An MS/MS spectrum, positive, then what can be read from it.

MsmsSpectrum(Spectrum="F1", PrecursorMz=231.1701, Charge="1+", masses=np.array([88.0756, 57.0701, 203.0685, 175.0746, 120.0805, 69.0699, 151.0724, 190.0628, 89.0788, 213.0907]), heights=np.array([1000, 192, 142, 90, 85, 79, 76, 73, 66, 51]), label=["C4H10NO+", "C4H9+", "", "", "C8H10N+", "C5H9+", "", "", "", ""])
ID: Tentative composition C11H23N2O3+. Estimated probability 0.63. Retention time: 2.5 min.

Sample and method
Mass spectrometer: Q Exactive
Study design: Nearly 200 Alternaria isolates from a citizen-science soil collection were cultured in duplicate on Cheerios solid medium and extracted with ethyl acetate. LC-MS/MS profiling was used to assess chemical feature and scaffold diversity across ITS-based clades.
Sample metadata: material: fungal culture extract; extract: ethyl acetate; method: C18 reverse phase, positive ESI, Q Exactive; run type: medium control; time: 3 weeks
Data set: Chemical and Genetic Fungal Diversity
